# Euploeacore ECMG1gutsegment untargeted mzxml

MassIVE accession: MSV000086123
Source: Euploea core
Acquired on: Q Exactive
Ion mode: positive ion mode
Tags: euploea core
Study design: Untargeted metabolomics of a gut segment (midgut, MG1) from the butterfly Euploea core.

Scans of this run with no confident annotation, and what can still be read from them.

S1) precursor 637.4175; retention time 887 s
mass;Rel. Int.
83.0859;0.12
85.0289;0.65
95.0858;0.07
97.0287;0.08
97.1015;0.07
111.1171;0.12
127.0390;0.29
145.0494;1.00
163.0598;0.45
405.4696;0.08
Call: Likely formula C32H60O12 ([M+H]+, ion C32H61O12+).
Peaks:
  83.0859 = C6H11+
  85.0289 = C4H5O2+
  95.0858 = C7H11+
  97.0287 = C5H5O2+
  97.1015 = C7H13+
  111.1171 = C8H15+
  127.0390 = C6H7O3+
  145.0494 = C6H9O4+
  163.0598 = C6H11O5+

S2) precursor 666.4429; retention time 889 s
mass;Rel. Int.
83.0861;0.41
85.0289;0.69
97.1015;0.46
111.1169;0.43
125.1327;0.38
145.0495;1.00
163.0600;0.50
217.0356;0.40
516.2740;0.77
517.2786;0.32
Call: Low-mass fragments fit 125.1327 C9H17+, 111.1169 C8H15+, 97.1015 C7H13+, 85.0289 C4H5O2+, 83.0861 C6H11+.

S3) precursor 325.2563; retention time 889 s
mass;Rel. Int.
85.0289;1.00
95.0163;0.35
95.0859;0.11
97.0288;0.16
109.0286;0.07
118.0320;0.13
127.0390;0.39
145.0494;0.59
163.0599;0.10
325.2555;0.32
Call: Low-mass fragments fit 109.0286 C6H5O2+, 97.0288 C5H5O2+, 95.0859 C7H11+, 85.0289 C4H5O2+.

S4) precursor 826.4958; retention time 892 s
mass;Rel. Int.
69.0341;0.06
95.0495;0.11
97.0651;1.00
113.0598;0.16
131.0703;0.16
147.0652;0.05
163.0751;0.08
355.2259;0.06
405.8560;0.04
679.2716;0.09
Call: Tentatively COC1CC(OC2C(C)OC(OC3CCC4(C)C(CCC5C4CC(O)C4(C)C(C6=CC(=O)OC6)CCC54O)C3)CC2OC)OC(C)C1OC1CC(O)C(O)C(C)O1 or a related isomer (C43H68O14, [M+NH4]+).
Ranked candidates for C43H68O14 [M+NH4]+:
  COC1CC(OC2C(O)CC(OC3C(O)CC(OC4CCC5(C)C(CCC6C5CC(O)C5(C)C(C7=CC(=O)OC7)CCC65O)C4)OC3C)OC2C)OC(C)C1OC: 30%
  COC1CC(OC2C(C)OC(OC3CCC4(C)C(CCC5C4CC(O)C4(C)C(C6=CC(=O)OC6)CCC54O)C3)CC2OC)OC(C)C1OC1CC(O)C(O)C(C)O1: 28%
  COC1CC(OC2CCC3(C)C(CCC4C3CC(O)C3(C)C(C5=CC(=O)OC5)CCC43O)C2)OC(C)C1OC1CC(O)C(OC2CC(O)C(OC)C(C)O2)C(C)O1: 7%
  COC1CC(OC2C(C)OC(OC3C(O)CC(OC4CCC5(C)C(CCC6C5C(O)CC5(C)C(C7=CC(=O)OC7)CCC65O)C4)OC3C)CC2OC)OC(C)C1O: 4%
  none of these: 31%
Peaks:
  69.0341 = C4H5O+
  95.0495 = C6H7O+
  97.0651 = C6H9O+
  113.0598 = C6H9O2+
  131.0703 = C6H11O3+
  147.0652 = C6H11O4+
  163.0751 = C10H11O2+
  355.2259 = C23H31O3+

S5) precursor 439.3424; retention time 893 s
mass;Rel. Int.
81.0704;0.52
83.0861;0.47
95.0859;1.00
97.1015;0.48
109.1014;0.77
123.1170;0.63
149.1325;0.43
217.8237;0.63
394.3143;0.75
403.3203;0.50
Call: Ion formula probably C26H47O5+. Another ion of the same compound would help confirm this.
Peaks:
  81.0704 = C6H9+
  83.0861 = C6H11+
  95.0859 = C7H11+
  97.1015 = C7H13+
  109.1014 = C8H13+
  123.1170 = C9H15+
  149.1325 = C11H17+
  403.3203 = C26H43O3+

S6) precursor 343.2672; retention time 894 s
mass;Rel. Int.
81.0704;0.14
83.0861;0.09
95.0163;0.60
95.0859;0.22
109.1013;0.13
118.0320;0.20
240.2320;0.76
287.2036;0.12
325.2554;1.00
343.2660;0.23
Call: Likely formula C20H38O2S ([M+H]+, ion C20H39O2S+).
Ranked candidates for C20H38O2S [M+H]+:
  CCCCCC=CCC=CCCCCCCCCS(=O)CCO (in silico): 18%
  none of these: 82%
Peaks:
  81.0704 = C6H9+
  83.0861 = C6H11+
  95.0163 = C2H7O2S+
  95.0859 = C7H11+
  109.1013 = C8H13+
  287.2036 = C16H31O2S+
  325.2554 = C20H37OS+
  343.2660 = C20H39O2S+ (precursor)

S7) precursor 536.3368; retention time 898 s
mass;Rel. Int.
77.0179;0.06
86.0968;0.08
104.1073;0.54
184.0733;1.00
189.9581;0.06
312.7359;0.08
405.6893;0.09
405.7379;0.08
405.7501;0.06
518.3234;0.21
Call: Ranked ion formulas (unconfirmed): C26H51NO8P+ (49% of fragment height). The first would be C26H50NO8P as [M+H]+. Under C26H51NO8P+: assigned ions: 518.3234 C26H49NO7P+, 184.0733 C5H15NO4P+, 104.1073 C5H14NO+, 86.0968 C5H12N+.

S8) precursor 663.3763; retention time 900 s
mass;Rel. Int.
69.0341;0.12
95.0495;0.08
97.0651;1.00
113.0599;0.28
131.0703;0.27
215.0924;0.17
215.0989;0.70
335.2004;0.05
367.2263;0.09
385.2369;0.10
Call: Low-mass fragments fit 113.0599 C6H9O2+, 97.0651 C6H9O+, 95.0495 C6H7O+, 69.0341 C4H5O+. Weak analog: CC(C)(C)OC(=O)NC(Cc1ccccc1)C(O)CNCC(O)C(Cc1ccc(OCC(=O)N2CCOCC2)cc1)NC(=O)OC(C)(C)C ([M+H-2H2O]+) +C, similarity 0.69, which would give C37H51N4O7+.

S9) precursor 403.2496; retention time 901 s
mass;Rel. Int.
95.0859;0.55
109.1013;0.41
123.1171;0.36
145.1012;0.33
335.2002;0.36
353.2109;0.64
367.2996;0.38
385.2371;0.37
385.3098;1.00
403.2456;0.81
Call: Ion formula probably C24H35O5+.
Peaks:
  95.0859 = C7H11+
  109.1013 = C8H13+
  123.1171 = C9H15+
  145.1012 = C11H13+
  335.2002 = C23H27O2+
  353.2109 = C23H29O3+
  385.2371 = C24H33O4+
  403.2456 = C24H35O5+ (precursor)

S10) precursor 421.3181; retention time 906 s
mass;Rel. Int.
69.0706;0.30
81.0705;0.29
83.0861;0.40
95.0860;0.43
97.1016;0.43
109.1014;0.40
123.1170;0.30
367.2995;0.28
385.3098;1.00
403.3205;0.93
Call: Low-mass fragments fit 123.1170 C9H15+, 109.1014 C8H13+, 97.1016 C7H13+, 95.0860 C7H11+, 83.0861 C6H11+, 81.0705 C6H9+, 69.0706 C5H9+.

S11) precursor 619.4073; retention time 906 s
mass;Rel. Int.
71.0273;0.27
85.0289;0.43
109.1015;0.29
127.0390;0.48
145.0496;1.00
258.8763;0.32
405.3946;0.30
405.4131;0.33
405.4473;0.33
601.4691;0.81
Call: Low-mass fragments fit 109.1015 C8H13+, 85.0289 C4H5O2+.

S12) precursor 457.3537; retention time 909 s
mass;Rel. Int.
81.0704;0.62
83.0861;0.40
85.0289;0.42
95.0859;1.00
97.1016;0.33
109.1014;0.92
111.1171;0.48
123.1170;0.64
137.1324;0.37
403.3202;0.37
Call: Ion formula probably C26H49O6+.
Peaks:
  81.0704 = C6H9+
  83.0861 = C6H11+
  85.0289 = C4H5O2+
  95.0859 = C7H11+
  97.1016 = C7H13+
  109.1014 = C8H13+
  111.1171 = C8H15+
  123.1170 = C9H15+
  137.1324 = C10H17+
  403.3202 = C26H43O3+

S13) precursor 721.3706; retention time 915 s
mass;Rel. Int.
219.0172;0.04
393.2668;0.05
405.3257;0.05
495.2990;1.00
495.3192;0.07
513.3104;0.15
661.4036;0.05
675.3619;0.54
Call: Ranked ion formulas (unconfirmed): C40H53N2O10+ (83% of fragment height).

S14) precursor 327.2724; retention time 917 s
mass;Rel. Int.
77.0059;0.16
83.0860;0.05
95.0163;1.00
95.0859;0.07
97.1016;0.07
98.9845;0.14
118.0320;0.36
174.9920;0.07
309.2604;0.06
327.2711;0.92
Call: Low-mass fragments fit 97.1016 C7H13+, 95.0859 C7H11+, 83.0860 C6H11+.

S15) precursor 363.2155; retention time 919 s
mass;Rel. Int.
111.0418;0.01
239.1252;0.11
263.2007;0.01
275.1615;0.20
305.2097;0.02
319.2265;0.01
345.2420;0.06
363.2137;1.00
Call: Ion formula probably C19H32NaO5+.
Ranked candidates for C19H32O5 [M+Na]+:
  CCCC(=O)OCC1(CO)CC(=CCC(C(C)C)C(C)C)C(=O)O1: 23%
  none of these: 77%
Peaks:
  111.0418 = C4H8NaO2+
  239.1252 = C11H20NaO4+
  263.2007 = C17H27O2+
  275.1615 = C15H24NaO3+
  305.2097 = C17H30NaO3+
  319.2265 = C18H32NaO3+
  363.2137 = C19H32NaO5+ (precursor)

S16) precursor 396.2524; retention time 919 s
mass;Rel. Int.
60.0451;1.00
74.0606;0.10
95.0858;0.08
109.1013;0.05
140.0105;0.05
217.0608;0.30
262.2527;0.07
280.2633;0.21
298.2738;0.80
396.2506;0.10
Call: Likely formula C18H38NO6P ([M+H]+, ion C18H39NO6P+).
Peaks:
  60.0451 = C2H6NO+
  74.0606 = C3H8NO+
  95.0858 = C7H11+
  109.1013 = C8H13+
  140.0105 = C2H7NO4P+
  298.2738 = C18H36NO2+
  396.2506 = C18H39NO6P+ (precursor)

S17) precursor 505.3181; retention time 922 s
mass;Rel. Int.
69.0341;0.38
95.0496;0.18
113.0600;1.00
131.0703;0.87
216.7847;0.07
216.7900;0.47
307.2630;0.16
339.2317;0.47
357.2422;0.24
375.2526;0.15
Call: Tentatively Desglucocoroloside, CC1OC(OC2CCC3(C)C(CCC4C3CCC3(C)C(C5=CC(=O)OC5)CCC43O)C2)CC(O)C1O (C29H44O7, [M+H]+).
Ranked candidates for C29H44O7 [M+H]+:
  Desglucocoroloside, CC1OC(OC2CCC3(C)C(CCC4C3CCC3(C)C(C5=CC(=O)OC5)CCC43O)C2)CC(O)C1O: 54%
  none of these: 46%
Peaks:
  69.0341 = C4H5O+
  95.0496 = C6H7O+
  113.0600 = C6H9O2+
  131.0703 = C6H11O3+
  307.2630 = C20H35O2+
  339.2317 = C23H31O2+
  357.2422 = C23H33O3+
  375.2526 = C23H35O4+

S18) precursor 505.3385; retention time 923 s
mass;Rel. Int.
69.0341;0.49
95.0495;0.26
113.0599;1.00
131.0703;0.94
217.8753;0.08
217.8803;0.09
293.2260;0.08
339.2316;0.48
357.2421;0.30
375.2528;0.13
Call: Low-mass fragments fit 113.0599 C6H9O2+, 95.0495 C6H7O+, 69.0341 C4H5O+. Ranked ion formulas (unconfirmed): C27H45N4O5+ (72% of fragment height).

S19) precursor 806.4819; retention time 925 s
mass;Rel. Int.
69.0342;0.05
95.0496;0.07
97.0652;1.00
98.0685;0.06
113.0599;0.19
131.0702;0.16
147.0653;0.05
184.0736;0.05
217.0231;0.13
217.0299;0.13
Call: Low-mass fragments fit 113.0599 C6H9O2+, 97.0652 C6H9O+, 95.0496 C6H7O+, 69.0342 C4H5O+.

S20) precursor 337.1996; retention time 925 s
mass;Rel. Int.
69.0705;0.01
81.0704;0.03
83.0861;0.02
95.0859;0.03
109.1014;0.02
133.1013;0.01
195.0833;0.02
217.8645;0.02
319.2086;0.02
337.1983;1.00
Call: Low-mass fragments fit 133.1013 C10H13+, 109.1014 C8H13+, 95.0859 C7H11+, 83.0861 C6H11+, 81.0704 C6H9+, 69.0705 C5H9+.

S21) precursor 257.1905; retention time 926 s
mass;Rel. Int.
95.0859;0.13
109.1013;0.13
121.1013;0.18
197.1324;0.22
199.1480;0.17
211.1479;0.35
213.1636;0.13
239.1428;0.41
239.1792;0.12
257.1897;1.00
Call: The ion is C18H25O+.
Peaks:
  95.0859 = C7H11+
  109.1013 = C8H13+
  121.1013 = C9H13+
  197.1324 = C15H17+
  199.1480 = C15H19+
  211.1479 = C16H19+
  213.1636 = C16H21+
  239.1792 = C18H23+
  257.1897 = C18H25O+ (precursor)

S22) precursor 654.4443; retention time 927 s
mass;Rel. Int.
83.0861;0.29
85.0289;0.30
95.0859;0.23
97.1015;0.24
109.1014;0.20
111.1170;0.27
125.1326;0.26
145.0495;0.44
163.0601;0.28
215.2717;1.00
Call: Likely formula C32H60O12 ([M+NH4]+, ion C32H64NO12+).
Peaks:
  83.0861 = C6H11+
  85.0289 = C4H5O2+
  95.0859 = C7H11+
  97.1015 = C7H13+
  109.1014 = C8H13+
  111.1170 = C8H15+
  125.1326 = C9H17+
  145.0495 = C6H9O4+
  163.0601 = C6H11O5+

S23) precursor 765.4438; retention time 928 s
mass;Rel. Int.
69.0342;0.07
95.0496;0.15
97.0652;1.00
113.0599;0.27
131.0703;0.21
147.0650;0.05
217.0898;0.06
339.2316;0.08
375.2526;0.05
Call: [M+H]+ of C41H64O13, probably digitoxin, CC1OC(OC2C(O)CC(OC3C(O)CC(OC4CCC5(C)C(CCC6C5CCC5(C)C(C7=CC(=O)OC7)CCC65O)C4)OC3C)OC2C)CC(O)C1O.
Ranked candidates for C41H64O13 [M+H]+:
  digitoxin, CC1OC(OC2C(O)CC(OC3C(O)CC(OC4CCC5(C)C(CCC6C5CCC5(C)C(C7=CC(=O)OC7)CCC65O)C4)OC3C)OC2C)CC(O)C1O: 70%
  CC1CC(OC2C(O)CC(OC3CCC4(C)C(CCC5C4CCC4(C)C(C6=CC(=O)OC6)CCC54O)C3)OC2C)OC(O)C1OC1CC(O)C(O)C(C)O1: 5%
  none of these: 25%
Peaks:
  69.0342 = C4H5O+
  95.0496 = C6H7O+
  97.0652 = C6H9O+
  113.0599 = C6H9O2+
  131.0703 = C6H11O3+ (*C1CC(O)C(O)C(C)O1)
  147.0650 = C6H11O4+ (*OC1CC(O)C(O)C(C)O1)
  339.2316 = C23H31O2+
  375.2526 = C23H35O4+

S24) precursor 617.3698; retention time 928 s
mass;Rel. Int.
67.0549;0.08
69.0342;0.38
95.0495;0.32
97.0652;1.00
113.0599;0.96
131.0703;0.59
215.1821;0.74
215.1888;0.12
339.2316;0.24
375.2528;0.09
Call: Ion formula probably C35H53O9+.
Ranked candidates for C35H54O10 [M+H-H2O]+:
  CC1OC(OC2C(O)CC(OC3CCC4(C)C(CCC5C4CCC4(C)C(C6=CC(=O)OC6)CCC54O)C3)OC2C)CC(O)C1O: 20%
  none of these: 80%
Peaks:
  67.0549 = C5H7+
  69.0342 = C4H5O+
  95.0495 = C6H7O+
  97.0652 = C6H9O+
  113.0599 = C6H9O2+
  131.0703 = C6H11O3+
  339.2316 = C23H31O2+
  375.2528 = C23H35O4+

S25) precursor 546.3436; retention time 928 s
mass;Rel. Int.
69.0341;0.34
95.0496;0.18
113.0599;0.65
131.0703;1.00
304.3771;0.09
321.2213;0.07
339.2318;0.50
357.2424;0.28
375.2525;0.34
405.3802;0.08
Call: Ion formula probably C31H48NO7+.
Peaks:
  69.0341 = C4H5O+
  95.0496 = C6H7O+
  113.0599 = C6H9O2+
  131.0703 = C6H11O3+
  321.2213 = C23H29O+
  339.2318 = C23H31O2+
  357.2424 = C23H33O3+
  375.2525 = C23H35O4+

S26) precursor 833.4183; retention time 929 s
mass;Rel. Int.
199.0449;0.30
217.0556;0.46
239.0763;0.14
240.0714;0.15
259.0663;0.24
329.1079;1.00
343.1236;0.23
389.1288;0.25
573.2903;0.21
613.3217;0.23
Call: Unassigned.

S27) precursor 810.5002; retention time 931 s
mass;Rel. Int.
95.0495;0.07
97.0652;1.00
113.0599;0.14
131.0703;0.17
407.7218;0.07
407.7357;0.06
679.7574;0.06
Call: Likely formula C43H68O13 ([M+NH4]+, ion C43H72NO13+).
Ranked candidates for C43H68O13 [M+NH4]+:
  CC1OC(OC2C(O)CC(OC3C(O)CC(OC4CCC5(C)C(CCC6(C)C5CC(O)C5(C)C(C7=CC(=O)OC7)CCC65C)C4)OC3C)OC2C)CC(O)C1O: 14%
  COC1CC(OC2CCC3(C)C(CCC4C3CCC3(C)C(C5=CC(=O)OC5)CCC43O)C2)OC(C)C1OC1CC(O)C(OC2CC(O)C(OC)C(C)O2)C(C)O1: 12%
  C=C1C=C(C2CCC3(O)C4CCC5CC(OC6CC(O)C(OC7CC(O)C(OC8CC(O)C(OC)C(C)O8)C(C)O7)C(C)O6)CCC5(C)C4CC(O)C23C)CO1: 6%
  COC1CC(OC2C(C)OC(OC3C(O)CC(OC4CCC5(C)C(CCC6C5CCC5(C)C(C7=CC(=O)OC7)CCC65O)C4)OC3C)CC2OC)OC(C)C1O: 5%
  none of these: 63%
Peaks:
  95.0495 = C6H7O+
  97.0652 = C6H9O+
  113.0599 = C6H9O2+
  131.0703 = C6H11O3+

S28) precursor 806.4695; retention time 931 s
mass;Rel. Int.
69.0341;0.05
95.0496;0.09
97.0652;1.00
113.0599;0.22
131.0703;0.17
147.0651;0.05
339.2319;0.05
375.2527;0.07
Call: Ion formula probably C43H68NO13+. Likely class: Steroids and steroid derivatives.
Peaks:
  69.0341 = C4H5O+
  95.0496 = C6H7O+
  97.0652 = C6H9O+
  113.0599 = C6H9O2+
  131.0703 = C6H11O3+
  147.0651 = C6H11O4+
  339.2319 = C23H31O2+
  375.2527 = C23H35O4+

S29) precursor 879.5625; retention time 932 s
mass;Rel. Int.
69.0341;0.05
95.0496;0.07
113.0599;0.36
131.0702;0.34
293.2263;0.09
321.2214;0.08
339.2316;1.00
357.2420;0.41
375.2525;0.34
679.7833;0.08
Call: Low-mass fragments fit 113.0599 C6H9O2+, 95.0496 C6H7O+.

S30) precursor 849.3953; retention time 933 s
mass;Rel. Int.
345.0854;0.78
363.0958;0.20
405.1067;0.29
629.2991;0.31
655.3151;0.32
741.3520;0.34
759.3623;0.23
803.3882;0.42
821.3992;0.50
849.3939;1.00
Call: Precursor loses CO to 821.3992, CH2O2 to 803.3882.

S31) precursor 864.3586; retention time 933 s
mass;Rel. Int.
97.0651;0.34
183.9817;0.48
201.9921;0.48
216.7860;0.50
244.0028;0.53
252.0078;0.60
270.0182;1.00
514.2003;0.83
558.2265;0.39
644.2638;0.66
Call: Low-mass fragments fit 97.0651 C6H9O+.

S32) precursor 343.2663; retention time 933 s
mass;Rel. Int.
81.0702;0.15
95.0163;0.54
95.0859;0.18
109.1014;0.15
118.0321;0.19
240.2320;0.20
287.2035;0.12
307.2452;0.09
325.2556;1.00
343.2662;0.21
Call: Likely formula C20H38O2S ([M+H]+, ion C20H39O2S+).
Ranked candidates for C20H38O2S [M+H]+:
  CCCCCC=CCC=CCCCCCCCCS(=O)CCO (in silico): 18%
  none of these: 82%
Peaks:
  81.0702 = C6H9+
  95.0163 = C2H7O2S+
  95.0859 = C7H11+
  109.1014 = C8H13+
  287.2035 = C16H31O2S+
  307.2452 = C20H35S+
  325.2556 = C20H37OS+
  343.2662 = C20H39O2S+ (precursor)

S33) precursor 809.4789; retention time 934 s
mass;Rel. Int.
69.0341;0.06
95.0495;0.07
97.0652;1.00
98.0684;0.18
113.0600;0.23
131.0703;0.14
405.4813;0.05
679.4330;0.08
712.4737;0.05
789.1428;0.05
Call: Low-mass fragments fit 113.0600 C6H9O2+, 97.0652 C6H9O+, 95.0495 C6H7O+, 69.0341 C4H5O+.

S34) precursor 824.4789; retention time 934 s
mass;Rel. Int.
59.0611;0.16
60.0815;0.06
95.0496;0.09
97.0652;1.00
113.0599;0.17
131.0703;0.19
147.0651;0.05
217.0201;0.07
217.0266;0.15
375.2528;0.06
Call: Tentatively CC(=O)OC1CC(OC2CCC3(C)C(CCC4C3CCC3(C)C(C5=CC(=O)OC5)CCC43O)C2)OC(C)C1OC1CC(O)C(OC2CC(O)C(O)C(C)O2)C(C)O1 or a related isomer (C43H66O14, [M+NH4]+).
Ranked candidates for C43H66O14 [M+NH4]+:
  CC(=O)OC1CC(OC2CCC3(C)C(CCC4C3CCC3(C)C(C5=CC(=O)OC5)CCC43O)C2)OC(C)C1OC1CC(O)C(OC2CC(O)C(O)C(C)O2)C(C)O1: 21%
  Acetyldigitoxin, CC(=O)OC1CC(OC2C(O)CC(OC3C(O)CC(OC4CCC5(C)C(CCC6C5CCC5(C)C(C7=CC(=O)OC7)CCC65O)C4)OC3C)OC2C)OC(C)C1O: 14%
  none of these: 65%
Peaks:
  95.0496 = C6H7O+
  97.0652 = C6H9O+
  113.0599 = C6H9O2+
  131.0703 = C6H11O3+
  147.0651 = C6H11O4+
  217.0201 = C4H9O10+
  375.2528 = C23H35O4+
